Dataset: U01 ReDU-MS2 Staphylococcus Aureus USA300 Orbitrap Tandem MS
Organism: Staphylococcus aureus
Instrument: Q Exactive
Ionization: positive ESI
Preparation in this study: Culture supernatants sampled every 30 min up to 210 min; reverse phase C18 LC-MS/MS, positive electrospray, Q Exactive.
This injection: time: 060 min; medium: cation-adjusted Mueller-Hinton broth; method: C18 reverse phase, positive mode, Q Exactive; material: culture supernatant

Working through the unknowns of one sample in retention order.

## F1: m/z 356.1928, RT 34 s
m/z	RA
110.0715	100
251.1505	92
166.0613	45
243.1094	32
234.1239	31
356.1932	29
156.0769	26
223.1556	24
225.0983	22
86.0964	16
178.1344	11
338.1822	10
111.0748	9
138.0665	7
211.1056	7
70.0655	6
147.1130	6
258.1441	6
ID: Precursor loses H2O to 338.1822. [M+H]+ of C15H25N5O5; a weak lead is CC(C)CC(N)C(=O)NC(Cc1cnc[nH]1)C(=O)NC(CO)C(=O)O or something close to it.
Candidates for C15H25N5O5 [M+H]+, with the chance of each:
0.24 CC(C)CC(N)C(=O)NC(Cc1cnc[nH]1)C(=O)NC(CO)C(=O)O
0.76 other

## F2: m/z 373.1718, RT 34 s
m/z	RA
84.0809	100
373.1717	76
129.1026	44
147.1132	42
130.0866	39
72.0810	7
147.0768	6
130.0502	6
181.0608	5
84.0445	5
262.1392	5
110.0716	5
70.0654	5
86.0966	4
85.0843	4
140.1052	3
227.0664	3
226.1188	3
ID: Likely formula C15H24N4O7 ([M+H]+, ion C15H25N4O7+).
Candidates, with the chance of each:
0.40 PyroGlu-Asp-Lys, NCCCCC(NC(=O)C(CC(=O)O)NC(=O)C1CCC(=O)N1)C(=O)O as [M+H]+
0.04 Glu-Asp-Lys, NCCCCC(NC(=O)C(CC(=O)O)NC(=O)C(N)CCC(=O)O)C(=O)O as [M+H-H2O]+
0.56 other

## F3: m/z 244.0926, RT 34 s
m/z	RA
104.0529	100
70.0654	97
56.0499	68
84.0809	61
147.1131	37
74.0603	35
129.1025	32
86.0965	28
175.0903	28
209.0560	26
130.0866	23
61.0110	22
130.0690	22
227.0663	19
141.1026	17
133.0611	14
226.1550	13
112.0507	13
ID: Precursor loses NH3 to 227.0663, H2O + NH3 to 209.0560, C5H8O4 to 112.0507. Best ion formula, uncertain: C9H14N3O5+.

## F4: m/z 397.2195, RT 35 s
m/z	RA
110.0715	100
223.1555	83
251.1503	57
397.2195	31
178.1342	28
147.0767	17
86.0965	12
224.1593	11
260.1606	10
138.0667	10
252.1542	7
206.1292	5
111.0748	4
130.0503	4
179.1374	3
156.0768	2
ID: [M+H]+ of C17H28N6O5; a weak lead is CC(C)CC(NC(=O)C(N)Cc1cnc[nH]1)C(=O)NC(CCC(N)=O)C(=O)O or something close to it.
Candidates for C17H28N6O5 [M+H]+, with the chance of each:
0.10 CC(C)CC(NC(=O)C(N)Cc1cnc[nH]1)C(=O)NC(CCC(N)=O)C(=O)O
0.04 CCC(C)C(NC(=O)C(N)Cc1cnc[nH]1)C(=O)NC(CCC(N)=O)C(=O)O
0.86 other

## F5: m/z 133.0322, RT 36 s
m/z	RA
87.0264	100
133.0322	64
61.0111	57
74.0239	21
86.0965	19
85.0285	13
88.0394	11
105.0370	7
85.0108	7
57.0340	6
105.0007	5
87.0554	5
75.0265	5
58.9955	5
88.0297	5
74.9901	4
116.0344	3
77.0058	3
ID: Precursor loses CH2O2 to 87.0264, CH4S to 85.0285. Low-mass fragments fit 87.0554 C3H7N2O+, 85.0285 C4H5O2+, 57.0340 C3H5O+.

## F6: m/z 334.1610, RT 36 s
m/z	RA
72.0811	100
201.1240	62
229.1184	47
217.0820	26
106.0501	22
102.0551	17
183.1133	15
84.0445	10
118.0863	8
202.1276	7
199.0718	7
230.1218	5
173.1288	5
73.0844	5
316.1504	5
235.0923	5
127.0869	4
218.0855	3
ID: [M+H]+ of C13H23N3O7; probably Val-Glu-Ser, CC(C)C(N)C(=O)NC(CCC(=O)O)C(=O)NC(CO)C(=O)O or a near isomer.
Candidates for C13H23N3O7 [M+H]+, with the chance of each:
0.73 Val-Glu-Ser, CC(C)C(N)C(=O)NC(CCC(=O)O)C(=O)NC(CO)C(=O)O
0.27 other

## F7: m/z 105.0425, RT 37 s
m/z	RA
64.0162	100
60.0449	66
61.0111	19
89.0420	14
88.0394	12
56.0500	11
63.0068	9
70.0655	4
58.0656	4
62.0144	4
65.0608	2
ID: Low-mass fragments fit 88.0394 C3H6NO2+, 60.0449 C2H6NO+, 56.0500 C3H6N+.

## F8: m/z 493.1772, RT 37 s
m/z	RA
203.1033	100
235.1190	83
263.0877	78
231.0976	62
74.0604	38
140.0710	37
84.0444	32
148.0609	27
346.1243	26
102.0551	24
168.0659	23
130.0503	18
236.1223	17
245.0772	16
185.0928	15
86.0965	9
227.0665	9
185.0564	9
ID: Best ion formula, uncertain: C18H29N4O12+. This scan alone may not settle the call.
Candidates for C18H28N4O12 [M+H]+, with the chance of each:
0.11 CC(O)C(N)C(=O)NC(CCC(=O)O)C(=O)NC(CC(=O)O)C(=O)NC(CCC(=O)O)C(=O)O (in silico)
0.89 other
